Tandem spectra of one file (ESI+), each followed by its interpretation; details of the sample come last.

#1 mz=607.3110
123.041	20
124.078	15
180.103	96	C10H14NO2+
209.078	19
287.141	25
299.139	28	C17H19N2O3+
301.156	82	C17H21N2O3+
302.159	17
303.172	100
304.173	27
309.167	16	C12H25N2O7+
315.134	71	C17H19N2O4+
317.150	45	C17H21N2O4+
343.166	12	C19H23N2O4+
345.155	14	C17H21N4O4+
358.159	16	C15H24N3O7+
359.161	24
410.206	19	C23H28N3O4+
464.219	43
465.227	17	C28H33O6+
466.233	36	C26H32N3O5+
482.228	92	C26H32N3O6+
483.230	30
484.243	47	C26H34N3O6+
485.243	14	C30H33N2O4+
591.322	13
605.307	25
607.316	49	C33H43N4O7+ (precursor)
Assignment: Ion formula probably C33H43N4O7+. Class: Tetrapyrroles and derivatives. Estimated probability 0.59. RT 285 s.

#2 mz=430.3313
97.066	3
100.075	3	C5H10NO+
121.100	4	C9H13+
123.043	6
128.070	18	C6H10NO2+
135.080	3	C9H11O+
140.107	3	C8H14NO+
157.102	3	C12H13+
159.114	5
161.134	8
164.073	3
165.053	3	C9H9O3+
171.118	4	C13H15+
185.136	3
187.114	3
194.120	4
209.082	3
221.132	4	C17H17+
229.158	3	C16H21O+
255.120	4
255.210	7	C19H27+
260.126	3	C15H18NO3+
273.219	4	C19H29O+
281.160	3
303.132	3
305.145	3
412.323	4	C27H42NO2+ (loss of H2O)
430.332	100	C27H44NO3+ (precursor)
Assignment: C27H44NO3+; most likely C27H43NO3 as [M+H]+. No structure assigned. Estimated probability 0.84. RT 287 s.
Ranked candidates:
  Isoesculeogenin A, CC1C2C(CC3C4CCC5CC(O)CCC5(C)C4CCC32C)OC12NCC(CO)CC2O as [M+H-H2O]+: 7%
  CC1CCC2(NC1)OC1CC3C4CC=C5CC(O)CCC5(C)C4C(O)CC3(C)C1C2C as [M+H]+: 5%
  CC1CNC2(OC3CC4C5CCC6CC(O)CCC6(C)C5CCC4(C)C3C2C)C(=O)C1 as [M+H]+ (in silico): 4%
  other: 84%

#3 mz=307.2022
83.087	5	C6H11+
105.070	2
108.081	3
109.089	3
110.097	2
119.087	2
122.097	91	C8H12N+
123.101	8
126.092	8	C7H12NO+
136.113	5	C9H14N+
164.108	18	C10H14NO+
165.092	3
180.103	4
182.118	100	C10H16NO2+
183.121	10
247.181	17	C15H23N2O+ (loss of C2H4O2)
248.184	2
Assignment: Ion formula probably C17H27N2O3+. Estimated probability 0.51. RT 292 s.

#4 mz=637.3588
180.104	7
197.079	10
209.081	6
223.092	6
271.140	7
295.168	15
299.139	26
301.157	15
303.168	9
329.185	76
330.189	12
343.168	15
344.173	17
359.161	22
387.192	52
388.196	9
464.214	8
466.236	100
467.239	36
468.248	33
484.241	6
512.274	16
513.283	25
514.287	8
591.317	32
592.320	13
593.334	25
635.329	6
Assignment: Neutral losses: C2H6O to 591.317. No formula scored well. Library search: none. RT 294 s.

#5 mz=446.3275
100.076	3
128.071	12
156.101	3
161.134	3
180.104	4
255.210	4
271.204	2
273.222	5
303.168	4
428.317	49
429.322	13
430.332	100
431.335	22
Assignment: Ion formula C27H44NO4+; adduct and structure open. RT 294 s.

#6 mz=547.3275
97.066	5
123.041	9
123.080	6
126.092	6	C7H12NO+
137.056	7
180.101	15	C10H14NO2+
181.085	6	C10H13O3+
197.078	7
209.078	11
237.113	4
255.118	12
255.151	6
267.121	5
271.147	6	C21H19+
272.152	30	C16H20N2O2+•
281.140	5	C16H17N4O+
283.118	5	C15H15N4O2+
297.162	26	C23H21+
298.168	100	C18H22N2O2+•
299.171	23
420.221	6
421.234	6
422.059	7
422.244	55	C25H32N3O3+
423.247	22
424.251	10
545.307	4
547.328	49	C32H43N4O4+ (precursor)
Assignment: Ion formula probably C32H43N4O4+. A better scan would help confirm this. Estimated probability 0.69. RT 297 s.

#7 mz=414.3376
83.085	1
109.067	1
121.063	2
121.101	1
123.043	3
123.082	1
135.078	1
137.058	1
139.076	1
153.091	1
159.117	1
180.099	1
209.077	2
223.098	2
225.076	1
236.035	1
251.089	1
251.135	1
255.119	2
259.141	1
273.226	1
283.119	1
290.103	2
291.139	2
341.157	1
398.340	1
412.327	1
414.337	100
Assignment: Ion formula probably C27H44NO2+. RT 302 s.

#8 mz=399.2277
97.065	8	C6H9O+
107.049	30	C7H7O+
107.087	8
108.081	21	C7H10N+
121.064	10	C8H9O+
123.042	13
123.080	10
137.058	14
150.091	21	C9H12NO+
166.086	12	C9H12NO2+
168.103	100	C9H14NO2+
169.106	12
179.068	7
180.103	9
191.073	6
195.099	7
197.078	13
200.133	10
209.079	18
211.094	12
233.165	7	C14H21N2O+
251.091	6
271.117	7
272.139	6
274.151	7
275.172	9
293.183	8
396.325	23
Assignment: C23H31N2O4+; most likely C23H30N2O4 as [M+H]+. No structure assigned. A better scan would help confirm this. Estimated probability 0.79. RT 306 s.

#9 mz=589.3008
123.042	4
180.102	9	C10H14NO2+
181.085	6	C10H13O3+
195.099	3
197.077	4
209.077	5
255.122	5
269.132	3
271.114	3
297.126	30
298.128	6
299.138	7	C17H19N2O3+
301.157	9
343.168	4
344.174	7	C22H22N3O+
360.208	5	C23H26N3O+
390.181	3
404.197	7	C24H26N3O3+
405.203	4	C21H29N2O6+
419.222	3
462.203	22
463.210	21	C28H31O6+
464.219	100
465.223	27
466.233	12	C26H32N3O5+
558.018	5
587.290	7
589.301	16	C33H41N4O6+ (precursor)
Assignment: C33H41N4O6+; most likely C33H40N4O6 as [M+H]+. No structure assigned. Estimated probability 0.79. RT 317 s.
Ranked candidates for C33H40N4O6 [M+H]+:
  CCC1=C(C)C(C=c2[nH]c(=Cc3[nH]c(CC4NC(=O)C(C)=C4CC)c(C)c3CCC(=O)O)c(CCC(=O)O)c2C)=NC1=O: 47%
  other: 53%

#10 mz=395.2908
109.101	39	C8H13+
119.086	42	C9H11+
123.043	29
123.080	27
123.117	30	C9H15+
133.066	23
147.080	48	C10H11O+
157.104	26
161.097	48	C11H13O+
163.077	50
165.092	28
175.077	54
175.113	46	C12H15O+
185.095	32	C13H13O+
189.094	33
203.182	23
209.078	39
227.180	27
245.192	57
255.174	44
273.186	56
330.243	100	C21H32NO2+ (loss of CH7NO2)
359.270	89	C22H35N2O2+ (loss of 2 H2O)
360.269	55
374.305	27
375.307	43
377.281	92	C22H37N2O3+ (loss of H2O)
378.285	24
Assignment: Ion formula probably C22H39N2O4+. A better scan would help confirm this. Estimated probability 0.78. RT 317 s.

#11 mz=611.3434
108.081	7	C7H10N+
126.092	4	C7H12NO+
148.076	9	C9H10NO+
150.092	36	C9H12NO+
151.095	5
166.087	29	C9H12NO2+
167.092	3
168.103	100	C9H14NO2+
169.105	12
180.103	13	C10H14NO2+
233.165	4
273.161	5	C16H21N2O2+
275.176	50	C16H23N2O2+
276.179	8
291.171	9	C16H23N2O3+
293.187	68	C16H25N2O3+
294.189	14
301.156	7	C17H21N2O3+
302.160	3
303.167	2
484.243	3
611.341	3	C33H47N4O7+ (precursor)
Assignment: Ion formula probably C33H47N4O7+. Estimated probability 0.85. RT 318 s.

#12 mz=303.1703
95.086	4	C7H11+
123.080	5
124.078	14
136.077	5
138.092	4	C8H12NO+
148.076	8	C9H10NO+
150.093	4
164.071	4	C9H10NO2+
166.088	9
169.086	4	C9H13O3+
180.100	12
198.131	5
202.123	4	C13H16NO+
213.105	9
214.111	9
215.117	14	C13H15N2O+ (loss of C4H8O2)
215.156	6
226.123	6	C15H16NO+ (loss of C2H7NO2)
227.119	6	C14H15N2O+ (loss of C3H8O2)
228.126	14	C14H16N2O+•
229.131	10
230.142	10	C14H18N2O+•
243.150	100	C15H19N2O+ (loss of C2H4O2)
244.152	16
267.148	4	C17H19N2O+ (loss of 2 H2O)
288.146	4
301.152	4
303.171	16	C17H23N2O3+ (precursor)
Assignment: [M+H]+ of C17H22N2O3; a weak lead is CCC1=C(C)C(=O)NC1=Cc1[nH]c(C)c(CCC(=O)O)c1C or something close to it. Class: Tetrapyrroles and derivatives. Estimated probability 0.51. RT 320 s.
Ranked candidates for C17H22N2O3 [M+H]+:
  CCC1=C(C)C(=O)NC1=Cc1[nH]c(C)c(CCC(=O)O)c1C: 20%
  CCC1=C(CC)C(=Cc2[nH]cc(CCC(=O)O)c2C)NC1=O: 4%
  CCC1=C(C)C(=O)NC1=Cc1cc(C)c(CCCC(=O)O)[nH]1: 3%
  other: 73%

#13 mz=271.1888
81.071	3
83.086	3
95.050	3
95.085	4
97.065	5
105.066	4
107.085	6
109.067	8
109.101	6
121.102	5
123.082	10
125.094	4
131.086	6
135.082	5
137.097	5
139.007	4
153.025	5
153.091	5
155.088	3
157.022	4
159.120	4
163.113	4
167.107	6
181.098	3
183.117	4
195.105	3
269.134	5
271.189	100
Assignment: Ion formula probably C15H27O4+. RT 325 s.

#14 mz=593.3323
123.043	8
126.092	8	C7H12NO+
137.058	10
180.103	100	C10H14NO2+
181.085	12	C10H13O3+
181.104	10
197.080	10
209.081	10
255.123	8
295.119	6
295.155	10
299.063	8
301.155	98	C17H21N2O3+
302.158	17
303.171	43	C17H23N2O3+
304.168	7
311.146	7
323.147	9
343.167	16
344.168	10
345.178	20
466.235	15
468.246	13	C26H34N3O5+
470.265	25	C26H36N3O5+
471.266	7
533.305	9
591.324	11
593.332	61	C33H45N4O6+ (precursor)
Assignment: Tentatively Urobilinogen, CCC1=C(C)C(Cc2[nH]c(Cc3[nH]c(CC4NC(=O)C(C)=C4CC)c(C)c3CCC(=O)O)c(CCC(=O)O)c2C)NC1=O (C33H44N4O6, [M+H]+). Class: Tetrapyrroles and derivatives. Estimated probability 0.53. RT 328 s.
Ranked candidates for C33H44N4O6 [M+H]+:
  Urobilinogen, CCC1=C(C)C(Cc2[nH]c(Cc3[nH]c(CC4NC(=O)C(C)=C4CC)c(C)c3CCC(=O)O)c(CCC(=O)O)c2C)NC1=O: 53%
  other: 47%

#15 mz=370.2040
81.069	6	C6H9+
86.008	12
93.070	9	C7H9+
95.086	8	C7H11+
105.070	14	C8H9+
116.072	8
119.084	7
121.103	7
123.081	10
125.060	6	C7H9O2+
132.012	100	C4H6NO2S+
133.102	13	C10H13+
139.007	5	C3H7O4S+
160.043	13	C6H10NO2S+
163.148	7	C12H19+
181.086	8	C10H13O3+
183.064	7	C9H11O4+
189.164	12	C14H21+
206.191	8	C14H24N+
209.080	6
264.180	34
306.188	7	C18H28NOS+ (loss of CH2O2 + H2O)
310.184	59	C17H28NO2S+ (loss of C2H4O2)
311.188	11
324.199	47	C18H30NO2S+ (loss of CH2O2)
325.202	8
355.260	6
370.203	10	C19H32NO4S+ (precursor)
Assignment: C19H32NO4S+; most likely C19H31NO4S as [M+H]+. No structure assigned. Estimated probability 0.83. RT 339 s.

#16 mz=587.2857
99.044	16	C5H7O2+
123.042	45
123.081	16
137.058	14
139.074	17	C6H9N3O+•
179.067	14	C5H11N2O5+
179.108	14	C11H15O2+
180.105	28
181.085	49	C10H13O3+
183.064	13
195.099	30	C9H13N3O2+•
197.079	38
211.094	19	C9H13N3O3+•
221.115	13	C11H15N3O2+•
237.112	26
255.120	24
267.119	13	C12H17N3O4+•
269.140	17
299.139	100	C17H19N2O3+
311.147	25
325.163	15
329.157	19	C14H23N3O6+•
341.160	20	C18H21N4O3+
464.131	16
464.243	48	C28H34NO5+
558.016	22
585.280	22
587.290	76	C33H39N4O6+ (precursor)
Assignment: Ion formula probably C33H39N4O6+. A better scan would help confirm this. Estimated probability 0.78. RT 343 s.
Ranked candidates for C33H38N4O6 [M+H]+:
  CC=C1C(=Cc2[nH]c(C=c3[nH]c(=CC4=NC(=O)C(CC)=C4C)c(C)c3CCC(=O)O)c(CCC(=O)O)c2C)N=C(O)C1C: 11%
  C=Cc1c(CC2=NC(=O)C(CCC(=O)O)=C2C)[nH]c(Cc2[nH]c(CC3=NC(=O)C(CCC(=O)O)=C3C)c(C)c2CC)c1C: 4%
  other: 85%

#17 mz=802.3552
107.086	5	C8H11+
121.066	6
123.081	6
133.102	4
135.081	4	C9H11O+
137.058	6
153.091	6	C9H13O2+
161.096	8	C11H13O+
167.071	7	C9H11O3+
175.112	4	C12H15O+
189.091	4
193.126	4
195.102	4
347.104	7	C20H15N2O4+
362.114	100	C20H16N3O4+
363.116	22
364.114	4
482.170	7	C28H24N3O5+
692.295	4	C40H42N3O8+
734.301	4
752.318	23	C42H46N3O10+ (loss of CH6O2)
753.321	10
770.328	43	C42H48N3O11+ (loss of CH4O)
771.332	25	C42H49N3O11+•
772.333	7
784.344	5	C43H50N3O11+ (loss of H2O)
785.351	5
802.350	13	C43H52N3O12+ (precursor)
Assignment: C43H52N3O12+; most likely C43H51N3O12 as [M+H]+. No structure assigned. Estimated probability 0.98. RT 349 s.
Ranked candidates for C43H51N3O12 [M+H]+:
  COC1C=COC2(C)Oc3c(C)c(O)c4c(O)c(c5c(nc6cc(C)ccn65)c4c3C2=O)NC(=O)C(CO)=CC=CC(C)C(O)C(C)C(O)C(C)C(OC(C)=O)C1C: 7%
  COC1C=COC2(C)Oc3c(C)c(O)c4c(O)c(c5c(nc6cc(C)ccn65)c4c3C2=O)NC(=O)C(C)=CC=CC(CO)C(O)C(C)C(O)C(C)C(OC(C)=O)C1C: 6%
  COC1C=COC2(C)Oc3c(C)c(O)c4c(O)c(c5c(nc6cc(C)ccn65)c4c3C2=O)NC(=O)C(C)=CC=CC(C)(O)C(O)C(C)C(O)C(C)C(OC(C)=O)C1C (in silico): 3%
  other: 84%

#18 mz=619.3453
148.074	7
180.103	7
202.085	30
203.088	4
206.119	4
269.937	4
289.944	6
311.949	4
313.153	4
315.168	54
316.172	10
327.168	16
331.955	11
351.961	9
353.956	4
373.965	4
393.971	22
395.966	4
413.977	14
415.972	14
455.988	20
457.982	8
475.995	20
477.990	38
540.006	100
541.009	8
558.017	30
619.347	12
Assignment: Ion formula C33H48N4NaO6+; adduct and structure open. Another ion of the same compound would help confirm this. Much of the strong signal is not assigned to this ion. RT 353 s.

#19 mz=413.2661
105.069	4	C8H9+
107.087	3
109.064	3
109.104	4
114.092	11
119.086	4	C9H11+
123.042	7
123.081	3
126.129	8
133.100	3
135.118	5	C10H15+
145.101	6	C11H13+
147.116	15	C11H15+
149.133	4	C11H17+
159.119	10
161.134	16	C12H17+
163.112	6	C11H15O+
173.133	8	C13H17+
199.147	5
209.080	9
223.093	5	C10H16NaO4+
255.122	3
255.211	87	C19H27+
256.216	4
273.223	43	C19H29O+
398.342	48
399.342	6
413.267	100	C24H38NaO4+ (precursor)
Assignment: Ion formula probably C24H38NaO4+. A better scan would help confirm this. Estimated probability 0.79. RT 369 s.
Ranked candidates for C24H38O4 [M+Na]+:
  litophynin C, C=C1C(O)CC(C(C)C)C2C1C1CC(C)=CCCC(C)(OC(=O)CCC)C2O1: 7%
  litophynin F, C=C1CC2OC(C3C(C(C)C)CCC(=C)C23)C(C)(OC(=O)CCC)CCC1O: 5%
  other: 88%

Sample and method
Species named by the depositors: Homo sapiens
Instrument: maXis
Preparation in this study: Ethanol extraction of food, fecal and plasma samples; C18 reversed-phase UHPLC, positive polarity, Bruker maXis Impact qTOF LC-MS/MS.
Study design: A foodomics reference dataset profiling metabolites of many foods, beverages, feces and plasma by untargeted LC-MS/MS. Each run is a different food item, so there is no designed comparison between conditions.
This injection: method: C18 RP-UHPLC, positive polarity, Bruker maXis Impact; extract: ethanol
Study: CIAO C18-LC-MS/MS Positive Polarity
Repository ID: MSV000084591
